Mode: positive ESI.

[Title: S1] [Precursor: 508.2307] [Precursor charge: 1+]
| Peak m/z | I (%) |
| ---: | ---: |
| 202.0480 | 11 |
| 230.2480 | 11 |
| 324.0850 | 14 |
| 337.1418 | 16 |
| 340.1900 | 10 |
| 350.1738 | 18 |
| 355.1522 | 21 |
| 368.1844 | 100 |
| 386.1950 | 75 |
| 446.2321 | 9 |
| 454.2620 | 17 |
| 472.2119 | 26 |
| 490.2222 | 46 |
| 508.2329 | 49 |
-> Precursor loses H2O to 490.2222. Formula candidates: C24H34N3O9+ (91% of fragment height); C27H35NNaO7+ (88% of fragment height). Top candidate: [M+H]+ of C24H33N3O9. Assuming C24H34N3O9+: fragment formulas: 490.2222 C24H32N3O8+, 472.2119 C24H30N3O7+, 446.2321 C23H32N3O6+, 386.1950 C17H28N3O7+, 368.1844 C17H26N3O6+, 355.1522 C16H23N2O7+, 350.1738 C17H24N3O5+, 337.1418 C16H21N2O6+, 324.0850 C13H14N3O7+. Retention time: 6.5 min.

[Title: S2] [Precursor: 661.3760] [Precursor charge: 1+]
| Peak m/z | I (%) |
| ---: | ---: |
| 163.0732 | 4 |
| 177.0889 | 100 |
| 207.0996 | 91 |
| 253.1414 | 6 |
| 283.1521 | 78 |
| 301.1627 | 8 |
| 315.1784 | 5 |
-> Formula candidates: C38H54NaO8+ (100% of fragment height). Retention time: 6.5 min.

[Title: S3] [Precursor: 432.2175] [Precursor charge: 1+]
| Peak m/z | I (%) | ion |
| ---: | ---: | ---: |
| 89.0606 | 21 |  |
| 119.0862 | 57 | C9H11+ |
| 134.0611 | 23 | C8H8NO+ |
| 135.0812 | 22 | C9H11O+ |
| 136.0763 | 100 | C8H10NO+ |
| 159.1175 | 34 | C12H15+ |
| 187.1492 | 20 | C14H19+ |
| 201.1645 | 67 | C15H21+ |
| 216.0663 | 33 | C12H10NO3+ |
| 248.0563 | 53 |  |
| 297.1493 | 30 | C19H21O3+ |
| 315.1599 | 41 | C19H23O4+ |
| 414.2083 | 27 | C27H28NO3+ loss of H2O |
| 432.2178 | 61 | C27H30NO4+ precursor |
-> Ion formula probably C27H30NO4+. Another ion of the same compound would help confirm this. Estimated probability 0.84. Retention time: 6.5 min.

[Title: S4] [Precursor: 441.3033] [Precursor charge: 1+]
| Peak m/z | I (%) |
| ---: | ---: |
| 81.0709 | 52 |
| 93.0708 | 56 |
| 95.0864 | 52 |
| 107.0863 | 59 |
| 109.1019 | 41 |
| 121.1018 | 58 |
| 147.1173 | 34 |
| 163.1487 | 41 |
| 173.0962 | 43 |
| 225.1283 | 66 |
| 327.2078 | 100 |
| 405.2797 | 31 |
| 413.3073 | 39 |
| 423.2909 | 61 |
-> Low-mass fragments fit 163.1487 C12H19+, 147.1173 C11H15+, 121.1018 C9H13+, 109.1019 C8H13+, 107.0863 C8H11+, 95.0864 C7H11+, 93.0708 C7H9+, 81.0709 C6H9+. Retention time: 6.6 min.

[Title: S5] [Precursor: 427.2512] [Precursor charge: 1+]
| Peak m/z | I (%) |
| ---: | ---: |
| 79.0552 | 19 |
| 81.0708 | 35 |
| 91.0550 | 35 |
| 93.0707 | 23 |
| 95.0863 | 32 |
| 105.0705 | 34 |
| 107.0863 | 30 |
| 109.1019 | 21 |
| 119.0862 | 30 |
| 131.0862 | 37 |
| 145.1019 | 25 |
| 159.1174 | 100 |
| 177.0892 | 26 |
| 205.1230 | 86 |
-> Low-mass fragments fit 159.1174 C12H15+, 145.1019 C11H13+, 131.0862 C10H11+, 119.0862 C9H11+, 109.1019 C8H13+, 107.0863 C8H11+, 105.0705 C8H9+, 95.0863 C7H11+, 93.0707 C7H9+, 91.0550 C7H7+, 81.0708 C6H9+, 79.0552 C6H7+. Possible markers: 91.0550 (benzyl or tropylium). Formula candidates: C27H31N4O+ (92% of fragment height); C26H35O5+ (92% of fragment height). Retention time: 6.6 min.

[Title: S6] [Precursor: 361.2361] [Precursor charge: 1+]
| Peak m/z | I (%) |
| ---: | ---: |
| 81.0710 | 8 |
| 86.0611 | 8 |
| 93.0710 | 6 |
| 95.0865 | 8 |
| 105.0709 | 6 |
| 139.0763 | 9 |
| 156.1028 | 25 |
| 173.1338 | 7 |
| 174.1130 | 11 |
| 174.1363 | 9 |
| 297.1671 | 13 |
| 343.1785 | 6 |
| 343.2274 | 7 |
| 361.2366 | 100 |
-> Ion formula probably C20H34NaO4+. Retention time: 6.6 min.

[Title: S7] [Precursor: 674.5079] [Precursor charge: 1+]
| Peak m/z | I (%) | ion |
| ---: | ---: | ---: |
| 99.0813 | 6 | C6H11O+ |
| 115.0761 | 13 | C6H11O2+ |
| 117.0917 | 100 | C6H13O2+ |
| 175.1337 | 40 | C9H19O3+ |
| 177.0889 | 6 |  |
| 207.0996 | 4 |  |
| 233.1756 | 14 | C12H25O4+ |
-> Likely PPG (11), CC(O)COC(C)COC(C)COC(C)COC(C)COC(C)COC(C)COC(C)COC(C)COC(C)COC(C)CO (C33H68O12, [M+NH4]+). Likely class: Organooxygen compounds. Estimated probability 0.71. Retention time: 6.7 min.
Structure candidates for C33H68O12 [M+NH4]+, most likely first: 0.71 PPG (11), CC(O)COC(C)COC(C)COC(C)COC(C)COC(C)COC(C)COC(C)COC(C)COC(C)COC(C)CO | 0.29 something else

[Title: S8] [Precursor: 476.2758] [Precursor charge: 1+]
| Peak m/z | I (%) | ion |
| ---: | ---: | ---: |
| 79.0552 | 6 | C6H7+ |
| 81.0708 | 16 | C6H9+ |
| 93.0708 | 9 | C7H9+ |
| 95.0864 | 16 | C7H11+ |
| 107.0864 | 6 | C8H11+ |
| 109.1020 | 8 | C8H13+ |
| 121.1019 | 6 | C9H13+ |
| 135.1174 | 4 | C10H15+ |
| 335.2592 | 100 | C21H35O3+ |
-> Ion formula probably C23H39N3NaO6+. Another ion of the same compound would help confirm this. Estimated probability 0.81. Retention time: 6.7 min.

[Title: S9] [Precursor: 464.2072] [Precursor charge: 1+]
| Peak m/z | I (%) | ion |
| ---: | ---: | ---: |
| 91.0550 | 12 | C7H7+ |
| 107.0499 | 43 | C7H7O+ |
| 119.0498 | 11 | C8H7O+ |
| 136.0762 | 100 | C8H10NO+ |
| 173.1331 | 14 | C13H17+ |
| 187.1488 | 37 | C14H19+ |
| 197.1331 | 22 | C15H17+ |
| 215.1438 | 38 | C15H19O+ |
| 248.0561 | 20 | C12H10NO5+ |
| 283.1334 | 16 | C18H19O3+ |
| 301.1443 | 13 | C18H21O4+ |
| 311.1287 | 27 | C19H19O4+ |
| 329.1394 | 26 | C19H21O5+ |
| 446.1974 | 38 | C27H28NO5+ loss of H2O |
-> [M+H]+ of C27H29NO6; a weak lead is CC=CC1C(C(=O)c2c(O)c(-c3ccc(O)cc3)c[nH]c2=O)C=C(C)C2CCC(C(=O)O)CC21 or something close to it. Estimated probability 0.51. Retention time: 6.8 min.
Structure candidates for C27H29NO6 [M+H]+, most likely first: 0.42 CC=CC1C(C(=O)c2c(O)c(-c3ccc(O)cc3)c[nH]c2=O)C=C(C)C2CCC(C(=O)O)CC21 | 0.58 something else

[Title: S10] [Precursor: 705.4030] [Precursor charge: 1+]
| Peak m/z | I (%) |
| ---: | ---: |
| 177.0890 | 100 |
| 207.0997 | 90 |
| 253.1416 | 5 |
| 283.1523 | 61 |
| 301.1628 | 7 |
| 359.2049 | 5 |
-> Formula candidates: C33H62NaO14+ (100% of fragment height). Retention time: 6.8 min.

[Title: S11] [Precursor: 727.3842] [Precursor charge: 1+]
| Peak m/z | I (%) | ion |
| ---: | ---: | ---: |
| 177.0891 | 20 |  |
| 207.0996 | 9 |  |
| 221.1155 | 2 |  |
| 261.1079 | 2 |  |
| 305.1328 | 1 |  |
| 310.1492 | 4 |  |
| 337.1607 | 21 |  |
| 367.1716 | 2 |  |
| 369.1867 | 10 |  |
| 381.1869 | 4 |  |
| 413.2137 | 9 |  |
| 622.3055 | 3 | C23H41N11NaO8+ |
| 695.3592 | 6 | C26H48N12NaO9+ loss of CH4O |
| 727.3848 | 100 | C27H52N12NaO10+ precursor |
-> Ion formula probably C27H52N12NaO10+. Estimated probability 0.52. Retention time: 6.8 min.
Structure candidates for C27H52N12O10 [M+Na]+, most likely first: 0.46 COCN(COC)c1nc(N(COC)COC)nc(N(COC)CN(COC)c2nc(N(COC)COC)nc(N(COC)COC)n2)n1 | 0.54 something else

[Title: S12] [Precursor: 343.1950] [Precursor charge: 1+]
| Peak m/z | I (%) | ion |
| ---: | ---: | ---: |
| 79.0552 | 9 | C6H7+ |
| 81.0708 | 93 | C6H9+ |
| 93.0708 | 30 | C7H9+ |
| 95.0864 | 100 | C7H11+ |
| 107.0863 | 31 | C8H11+ |
| 109.1020 | 87 | C8H13+ |
| 111.1176 | 11 | C8H15+ |
| 121.1019 | 54 | C9H13+ |
| 123.1175 | 50 | C9H15+ |
| 135.1174 | 46 | C10H15+ |
| 137.1331 | 10 | C10H17+ |
| 149.1331 | 83 | C11H17+ |
| 205.1958 | 20 | C15H25+ |
| 255.1235 | 15 |  |
-> Ion formula probably C18H31O4S+. Estimated probability 0.63. Retention time: 6.8 min.

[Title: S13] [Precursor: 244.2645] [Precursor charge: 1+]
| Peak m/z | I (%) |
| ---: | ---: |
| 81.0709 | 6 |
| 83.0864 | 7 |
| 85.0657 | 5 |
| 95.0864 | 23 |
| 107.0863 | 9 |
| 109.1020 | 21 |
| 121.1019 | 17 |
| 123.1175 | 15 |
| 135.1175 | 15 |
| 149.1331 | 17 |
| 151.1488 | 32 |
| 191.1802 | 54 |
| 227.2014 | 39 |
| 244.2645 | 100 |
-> Ion formula probably C15H34NO+. This spectrum alone may not be enough to confirm it. Retention time: 6.8 min.

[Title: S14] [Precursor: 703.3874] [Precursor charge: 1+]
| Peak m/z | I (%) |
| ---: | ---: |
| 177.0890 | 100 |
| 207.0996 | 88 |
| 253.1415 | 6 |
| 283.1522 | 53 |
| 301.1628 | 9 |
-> Formula candidates: C33H60NaO14+ (100% of fragment height). Retention time: 6.8 min.

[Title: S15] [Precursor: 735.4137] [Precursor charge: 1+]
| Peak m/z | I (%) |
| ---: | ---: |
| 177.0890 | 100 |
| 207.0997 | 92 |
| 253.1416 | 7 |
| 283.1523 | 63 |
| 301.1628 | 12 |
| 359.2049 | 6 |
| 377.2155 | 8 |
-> Formula candidates: C41H60NaO10+ (100% of fragment height). Retention time: 6.8 min.

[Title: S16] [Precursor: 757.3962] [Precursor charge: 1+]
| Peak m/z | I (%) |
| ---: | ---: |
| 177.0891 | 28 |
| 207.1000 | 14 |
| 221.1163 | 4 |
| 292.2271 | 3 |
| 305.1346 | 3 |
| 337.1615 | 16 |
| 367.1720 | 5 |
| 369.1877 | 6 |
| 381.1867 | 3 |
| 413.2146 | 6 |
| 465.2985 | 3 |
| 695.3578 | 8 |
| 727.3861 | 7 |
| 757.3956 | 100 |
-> Precursor loses CH2O to 727.3861. Retention time: 6.8 min.

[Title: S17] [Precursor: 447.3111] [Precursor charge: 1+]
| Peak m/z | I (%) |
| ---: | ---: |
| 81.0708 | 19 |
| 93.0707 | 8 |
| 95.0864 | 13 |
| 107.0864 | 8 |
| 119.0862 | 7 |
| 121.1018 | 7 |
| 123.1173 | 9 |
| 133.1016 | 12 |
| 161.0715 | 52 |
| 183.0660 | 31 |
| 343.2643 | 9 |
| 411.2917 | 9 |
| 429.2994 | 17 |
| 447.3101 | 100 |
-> Precursor loses 2 H2O to 411.2917. Low-mass fragments fit 133.1016 C10H13+, 123.1173 C9H15+, 121.1018 C9H13+, 119.0862 C9H11+, 107.0864 C8H11+, 95.0864 C7H11+, 93.0707 C7H9+, 81.0708 C6H9+. Retention time: 6.8 min.

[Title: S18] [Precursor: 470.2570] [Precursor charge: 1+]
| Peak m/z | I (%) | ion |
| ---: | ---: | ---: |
| 81.0708 | 13 | C6H9+ |
| 107.0499 | 100 | C7H7O+ |
| 107.0863 | 9 | C8H11+ |
| 121.1018 | 10 | C9H13+ |
| 126.0192 | 11 | C5H4NO3+ |
| 145.1019 | 11 | C11H13+ |
| 187.1488 | 24 | C14H19+ |
| 205.1594 | 10 | C14H21O+ |
| 206.0819 | 19 | C11H12NO3+ |
| 230.1183 | 9 | C14H16NO2+ |
| 250.0717 | 13 | C12H12NO5+ |
| 348.1606 | 11 |  |
| 364.1909 | 9 |  |
| 452.2459 | 10 | C27H34NO5+ loss of H2O |
-> Likely formula C27H35NO6 ([M+H]+, ion C27H36NO6+). Estimated probability 0.81. Retention time: 6.9 min.

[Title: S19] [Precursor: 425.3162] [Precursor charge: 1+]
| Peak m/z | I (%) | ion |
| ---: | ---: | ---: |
| 81.0708 | 39 | C6H9+ |
| 83.0865 | 8 | C6H11+ |
| 93.0707 | 8 | C7H9+ |
| 95.0864 | 37 | C7H11+ |
| 107.0863 | 10 | C8H11+ |
| 109.1019 | 17 | C8H13+ |
| 121.1019 | 9 | C9H13+ |
| 123.1175 | 21 | C9H15+ |
| 137.1332 | 10 | C10H17+ |
| 147.0923 | 100 | C9H11N2+ |
| 173.1334 | 8 | C13H17+ |
| 184.0742 | 10 |  |
| 279.2331 | 23 | C18H31O2+ |
| 407.2958 | 12 |  |
-> Ion formula probably C27H41N2O2+. Estimated probability 0.70. Retention time: 6.9 min.

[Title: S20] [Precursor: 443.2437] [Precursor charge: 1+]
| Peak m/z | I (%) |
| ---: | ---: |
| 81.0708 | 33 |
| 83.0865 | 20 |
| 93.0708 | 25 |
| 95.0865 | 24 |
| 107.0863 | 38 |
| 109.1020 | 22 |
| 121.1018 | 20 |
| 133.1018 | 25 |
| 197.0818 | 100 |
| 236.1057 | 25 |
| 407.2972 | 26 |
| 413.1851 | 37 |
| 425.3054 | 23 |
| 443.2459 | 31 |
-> Low-mass fragments fit 133.1018 C10H13+, 121.1018 C9H13+, 109.1020 C8H13+, 107.0863 C8H11+, 95.0865 C7H11+, 93.0708 C7H9+, 83.0865 C6H11+, 81.0708 C6H9+. Retention time: 6.9 min.

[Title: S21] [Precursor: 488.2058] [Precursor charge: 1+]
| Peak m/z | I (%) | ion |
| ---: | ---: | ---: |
| 126.0193 | 2 | C5H4NO3+ |
| 173.1332 | 3 | C13H17+ |
| 187.1490 | 4 | C14H19+ |
| 189.1646 | 9 | C14H21+ |
| 216.0663 | 4 | C12H10NO3+ |
| 248.0561 | 6 | C12H10NO5+ |
| 257.1521 | 17 | C15H22NaO2+ |
| 258.0770 | 5 | C14H12NO4+ |
| 272.0540 | 32 | C12H11NNaO5+ |
| 366.1678 | 6 |  |
| 416.2247 | 3 |  |
| 452.2431 | 8 |  |
| 470.1956 | 8 | C27H29NNaO5+ loss of H2O |
| 488.2055 | 100 | C27H31NNaO6+ precursor |
-> Ion formula probably C27H31NNaO6+. Estimated probability 0.60. Retention time: 6.9 min.

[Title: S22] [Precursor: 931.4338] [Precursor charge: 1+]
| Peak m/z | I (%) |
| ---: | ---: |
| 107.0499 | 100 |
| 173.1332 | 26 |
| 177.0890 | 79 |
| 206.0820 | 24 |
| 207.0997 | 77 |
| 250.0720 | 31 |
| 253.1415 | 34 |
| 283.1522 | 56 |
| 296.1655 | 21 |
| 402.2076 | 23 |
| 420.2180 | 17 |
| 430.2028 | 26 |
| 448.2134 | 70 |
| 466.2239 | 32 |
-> Low-mass fragments fit 173.1332 C13H17+, 107.0499 C7H7O+. Retention time: 6.9 min.

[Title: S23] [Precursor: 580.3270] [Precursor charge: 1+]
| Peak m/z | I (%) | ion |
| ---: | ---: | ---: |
| 81.0708 | 13 | C6H9+ |
| 83.0864 | 6 | C6H11+ |
| 86.0609 | 7 | C4H8NO+ |
| 95.0863 | 12 | C7H11+ |
| 109.1019 | 6 | C8H13+ |
| 146.0817 | 13 | C6H12NO3+ |
| 244.0588 | 4 | C6H15NO7P+ |
| 337.2748 | 100 | C21H37O3+ |
-> Likely formula C27H50NO10P ([M+H]+, ion C27H51NO10P+). Likely class: Glycerophospholipids. Estimated probability 0.77. Retention time: 6.9 min.

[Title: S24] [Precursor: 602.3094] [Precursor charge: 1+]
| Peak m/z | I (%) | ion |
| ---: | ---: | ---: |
| 89.0606 | 11 | C4H9O2+ |
| 95.0865 | 10 | C7H11+ |
| 120.9669 | 40 |  |
| 164.0091 | 19 | C2H8NNaO4P+ |
| 168.0637 | 20 | C6H11NNaO3+ |
| 177.0894 | 18 | C9H14NaO2+ |
| 206.0198 | 30 | C4H10NNaO5P+ |
| 207.0999 | 11 | C10H16NaO3+ |
| 230.0199 | 100 | C6H10NNaO5P+ |
| 248.0306 | 20 | C6H12NNaO6P+ |
| 266.0408 | 67 | C6H14NNaO7P+ |
| 337.2745 | 25 |  |
| 457.2337 | 20 | C21H39NaO7P+ |
| 584.3285 | 17 |  |
-> Likely formula C27H50NO10P ([M+Na]+, ion C27H50NNaO10P+). Another ion of the same compound would help confirm this. Estimated probability 0.72. Retention time: 6.9 min.

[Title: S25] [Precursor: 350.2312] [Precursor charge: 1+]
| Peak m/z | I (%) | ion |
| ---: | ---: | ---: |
| 81.0194 | 21 | CH5O4+ |
| 81.0708 | 51 | C6H9+ |
| 94.0272 | 62 | C3H5NNaO+ |
| 95.0864 | 41 | C7H11+ |
| 107.0863 | 22 | C8H11+ |
| 108.0428 | 21 | C4H7NNaO+ |
| 109.1020 | 32 | C8H13+ |
| 121.1019 | 31 | C9H13+ |
| 151.0975 | 30 | C6H15O4+ |
| 222.1109 | 100 | C10H17NNaO3+ |
| 236.1264 | 48 | C11H19NNaO3+ |
| 261.2218 | 25 | C18H29O+ loss of H4NNaO3 |
| 279.2327 | 31 | C18H31O2+ loss of H2NNaO2 |
| 350.2319 | 76 | C18H33NNaO4+ precursor |
-> Ion formula probably C18H33NNaO4+. Estimated probability 0.69. Retention time: 6.9 min.

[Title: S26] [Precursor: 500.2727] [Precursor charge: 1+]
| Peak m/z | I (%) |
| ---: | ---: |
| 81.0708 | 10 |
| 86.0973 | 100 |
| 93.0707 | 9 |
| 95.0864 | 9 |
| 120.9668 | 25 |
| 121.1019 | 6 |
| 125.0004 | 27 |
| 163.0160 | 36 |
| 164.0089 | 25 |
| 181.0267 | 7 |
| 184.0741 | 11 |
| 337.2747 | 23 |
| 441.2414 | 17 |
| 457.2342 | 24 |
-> Low-mass fragments fit 121.1019 C9H13+, 95.0864 C7H11+, 93.0707 C7H9+, 86.0973 C5H12N+, 81.0708 C6H9+. Retention time: 6.9 min.

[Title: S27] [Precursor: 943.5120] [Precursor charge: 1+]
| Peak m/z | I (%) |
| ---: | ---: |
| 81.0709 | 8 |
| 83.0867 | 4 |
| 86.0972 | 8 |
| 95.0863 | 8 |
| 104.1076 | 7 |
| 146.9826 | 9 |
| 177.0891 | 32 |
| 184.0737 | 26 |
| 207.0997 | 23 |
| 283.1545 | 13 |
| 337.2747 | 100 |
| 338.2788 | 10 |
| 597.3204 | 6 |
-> Low-mass fragments fit 104.1076 C5H14NO+, 95.0863 C7H11+, 86.0972 C5H12N+, 81.0709 C6H9+. Retention time: 6.9 min.

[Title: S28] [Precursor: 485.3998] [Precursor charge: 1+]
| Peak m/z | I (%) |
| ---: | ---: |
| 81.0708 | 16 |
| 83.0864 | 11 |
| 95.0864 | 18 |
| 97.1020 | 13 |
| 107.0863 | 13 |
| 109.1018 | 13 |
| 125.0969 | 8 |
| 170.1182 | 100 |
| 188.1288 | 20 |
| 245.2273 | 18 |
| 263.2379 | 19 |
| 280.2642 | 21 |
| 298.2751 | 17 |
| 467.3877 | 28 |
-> Low-mass fragments fit 125.0969 C8H13O+, 109.1018 C8H13+, 107.0863 C8H11+, 97.1020 C7H13+, 95.0864 C7H11+, 83.0864 C6H11+, 81.0708 C6H9+. Retention time: 7.0 min.

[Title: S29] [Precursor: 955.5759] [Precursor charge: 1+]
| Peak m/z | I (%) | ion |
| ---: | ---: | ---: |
| 95.0864 | 5 | C7H11+ |
| 142.9391 | 5 |  |
| 306.2805 | 4 | C20H36NO+ |
| 311.1271 | 16 | C12H24O7P+ |
| 312.1299 | 6 |  |
| 337.2748 | 100 | C21H37O3+ |
| 383.2042 | 8 |  |
| 384.2080 | 6 | C16H36NO5P2+ |
| 460.2833 | 13 | C23H43NO6P+ |
| 478.2941 | 20 |  |
-> Ion formula probably C46H89N2O14P2+. Likely class: Glycerophospholipids. Estimated probability 0.82. Retention time: 7.0 min.

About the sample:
Organisms in the study include: Epicoccum, Bacillus
MS platform: Q Exactive
Preparation in this study: Crude extracts of 1 L cultures grown for 1 week; analysed on a Q Exactive mass spectrometer.
Sample metadata: time: 1 week; material: crude extract of culture; setting: light
Data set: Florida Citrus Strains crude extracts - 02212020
